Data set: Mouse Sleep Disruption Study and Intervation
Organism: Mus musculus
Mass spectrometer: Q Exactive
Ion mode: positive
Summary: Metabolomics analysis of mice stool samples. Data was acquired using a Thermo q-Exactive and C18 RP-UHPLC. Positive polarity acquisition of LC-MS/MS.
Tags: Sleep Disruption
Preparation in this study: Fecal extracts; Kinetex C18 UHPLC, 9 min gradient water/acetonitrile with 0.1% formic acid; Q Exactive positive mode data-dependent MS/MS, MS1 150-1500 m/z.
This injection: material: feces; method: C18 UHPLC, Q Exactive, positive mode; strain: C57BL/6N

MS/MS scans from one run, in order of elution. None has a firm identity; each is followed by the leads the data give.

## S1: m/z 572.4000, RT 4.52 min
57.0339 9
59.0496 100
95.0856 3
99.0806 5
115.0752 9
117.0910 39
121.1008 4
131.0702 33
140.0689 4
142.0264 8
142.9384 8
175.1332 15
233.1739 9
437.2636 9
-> Likely formula C27H54O11 ([M+NH4]+, ion C27H58NO11+). Confidence 0.90.
Ranked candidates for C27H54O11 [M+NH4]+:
  CC(O)COC(C)COC(C)COC(C)COC(C)COC(C)COC(C)COC(C)COC(C)C(=O)O (in silico), p=0.10
  CC(O)COC(C)COC(C)COC(C)C(=O)OC(C)COC(C)COC(C)COC(C)COC(C)CO, p=0.08
  CC(O)COC(C)COC(C)COC(C)COC(C)COC(C)COC(C)COC(C)COCCC(=O)O, p=0.07
  none of these, p=0.75
Fragment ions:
  57.0339 C3H5O+
  59.0496 C3H7O+
  99.0806 C6H11O+
  115.0752 C6H11O2+
  117.0910 C6H13O2+
  131.0702 C6H11O3+
  175.1332 C9H19O3+
  233.1739 C12H25O4+

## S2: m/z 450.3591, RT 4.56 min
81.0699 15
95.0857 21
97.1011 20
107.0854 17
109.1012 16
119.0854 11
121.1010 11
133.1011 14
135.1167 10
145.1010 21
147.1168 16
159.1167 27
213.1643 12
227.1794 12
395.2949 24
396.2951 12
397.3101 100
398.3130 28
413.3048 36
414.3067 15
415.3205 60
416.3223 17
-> Likely formula C27H44O4 ([M+NH4]+, ion C27H48NO4+). Likely class: Steroids and steroid derivatives. Confidence 0.88.
Ranked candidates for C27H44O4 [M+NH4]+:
  3beta,7alpha-Dihydroxy-5-cholestenoate, CC(CCCC(C)C1CCC2C3C(O)C=C4CC(O)CCC4(C)C3CCC12C)C(=O)O, p=0.17
  CC(CCCC(C)C1CCC2C3=CCC4CC(O)CCC4(C)C3CC(O)C21C)C(=O)O (in silico), p=0.03
  none of these, p=0.80
Fragment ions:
  81.0699 C6H9+
  95.0857 C7H11+
  97.1011 C7H13+
  107.0854 C8H11+
  109.1012 C8H13+
  119.0854 C9H11+
  121.1010 C9H13+
  133.1011 C10H13+
  135.1167 C10H15+
  145.1010 C11H13+
  147.1168 C11H15+
  159.1167 C12H15+
  213.1643 C16H21+
  227.1794 C17H23+
  397.3101 C27H41O2+
  415.3205 C27H43O3+

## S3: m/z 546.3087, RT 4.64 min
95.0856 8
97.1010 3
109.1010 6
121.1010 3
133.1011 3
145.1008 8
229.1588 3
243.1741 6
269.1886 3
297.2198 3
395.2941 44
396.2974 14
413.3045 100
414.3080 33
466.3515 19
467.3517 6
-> Ion formula probably C27H48NO8S+.

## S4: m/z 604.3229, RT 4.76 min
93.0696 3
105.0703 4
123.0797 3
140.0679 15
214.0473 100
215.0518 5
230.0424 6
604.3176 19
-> Likely formula C34H47NO7 ([M+Na]+, ion C34H47NNaO7+). A better scan would help confirm this. Confidence 0.77.
Ranked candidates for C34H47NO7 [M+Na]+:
  CC(CCC(=O)O)C1CCC2C3C(O)CC4CC(OC(=O)CC5C(=O)Nc6ccccc65)CCC4(C)C3CC(O)C12C (in silico), p=0.12
  none of these, p=0.88
Fragment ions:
  105.0703 C8H9+
  140.0679 C5H11NNaO2+
  214.0473 C10H9NNaO3+
  230.0424 C10H9NNaO4+
  604.3176 precursor

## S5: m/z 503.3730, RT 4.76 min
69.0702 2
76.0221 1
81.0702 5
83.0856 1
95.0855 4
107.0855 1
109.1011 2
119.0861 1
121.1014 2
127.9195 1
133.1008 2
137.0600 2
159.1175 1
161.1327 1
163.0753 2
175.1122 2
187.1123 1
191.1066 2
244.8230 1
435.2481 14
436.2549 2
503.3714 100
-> Ion formula probably C31H51O5+. Confidence 0.80.
Ranked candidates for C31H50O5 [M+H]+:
  CC(C)C(O)CCC(C)C1CCC2C3CC=C4CC(OC(=O)CCC(=O)O)CCC4(C)C3CCC12C, p=0.08
  CC(=O)OC1CCC2(C)C(=CCC3C2CCC2(C)C(C(C)CCCC(C)(C)O)CCC32)C1OC(C)=O, p=0.05
  CC(=O)OC1CCC2(C)C(CCC3C2CCC2(C)C(C(C)CCCC(C)(C)OC(C)=O)CCC32)C1=O, p=0.04
  none of these, p=0.83
Fragment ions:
  69.0702 C5H9+
  81.0702 C6H9+
  83.0856 C6H11+
  95.0855 C7H11+
  107.0855 C8H11+
  109.1011 C8H13+
  119.0861 C9H11+
  121.1014 C9H13+
  133.1008 C10H13+
  137.0600 C8H9O2+
  159.1175 C12H15+
  161.1327 C12H17+
  163.0753 C10H11O2+
  175.1122 C12H15O+
  187.1123 C13H15O+
  191.1066 C12H15O2+
  503.3714 precursor

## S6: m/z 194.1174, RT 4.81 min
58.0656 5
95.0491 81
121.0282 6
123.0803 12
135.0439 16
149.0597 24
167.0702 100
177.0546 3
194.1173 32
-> Ion formula C11H16NO2+; adduct and structure open. Confidence 0.92.
Fragment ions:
  58.0656 C3H8N+
  95.0491 C6H7O+
  121.0282 C7H5O2+
  123.0803 C8H11O+
  135.0439 C8H7O2+
  149.0597 C9H9O2+
  194.1173 precursor

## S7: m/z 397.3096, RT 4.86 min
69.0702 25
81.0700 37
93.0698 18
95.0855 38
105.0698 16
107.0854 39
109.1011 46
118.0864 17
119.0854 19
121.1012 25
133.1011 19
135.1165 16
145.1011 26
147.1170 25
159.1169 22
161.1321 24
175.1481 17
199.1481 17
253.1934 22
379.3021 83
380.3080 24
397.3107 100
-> Ion formula C27H41O2+; adduct and structure open. Likely class: Steroids and steroid derivatives. Confidence 1.00.
Fragment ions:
  69.0702 C5H9+
  81.0700 C6H9+
  93.0698 C7H9+
  95.0855 C7H11+
  105.0698 C8H9+
  107.0854 C8H11+
  109.1011 C8H13+
  119.0854 C9H11+
  121.1012 C9H13+
  133.1011 C10H13+
  135.1165 C10H15+
  145.1011 C11H13+
  147.1170 C11H15+
  159.1169 C12H15+
  161.1321 C12H17+
  175.1481 C13H19+
  199.1481 C15H19+
  253.1934 C19H25+
  397.3107 precursor

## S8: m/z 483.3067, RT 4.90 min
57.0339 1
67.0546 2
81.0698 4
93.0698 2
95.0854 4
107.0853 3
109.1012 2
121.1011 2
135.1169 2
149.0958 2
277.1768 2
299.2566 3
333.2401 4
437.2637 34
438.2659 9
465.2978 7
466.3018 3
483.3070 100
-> Ion formula probably C23H48O8P+. A better scan would help confirm this. Confidence 0.72.
Fragment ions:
  67.0546 C5H7+
  81.0698 C6H9+
  93.0698 C7H9+
  95.0854 C7H11+
  107.0853 C8H11+
  109.1012 C8H13+
  121.1011 C9H13+
  135.1169 C10H15+
  149.0958 C10H13O+
  299.2566 C18H35O3+
  437.2637 C21H42O7P+
  465.2978 C23H46O7P+
  483.3070 precursor

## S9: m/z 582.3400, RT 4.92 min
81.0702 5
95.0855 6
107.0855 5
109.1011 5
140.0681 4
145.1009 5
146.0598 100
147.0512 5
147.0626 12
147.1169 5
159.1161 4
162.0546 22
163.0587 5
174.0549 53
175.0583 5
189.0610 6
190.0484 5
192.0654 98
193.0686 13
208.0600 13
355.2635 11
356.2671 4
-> Ion formula probably C34H48NO7+. Confidence 0.51.
Fragment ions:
  81.0702 C6H9+
  95.0855 C7H11+
  107.0855 C8H11+
  109.1011 C8H13+
  145.1009 C11H13+
  146.0598 C9H8NO+
  147.1169 C11H15+
  159.1161 C12H15+
  162.0546 C9H8NO2+
  174.0549 C10H8NO2+
  192.0654 C10H10NO3+
  208.0600 C10H10NO4+
  355.2635 C24H35O2+
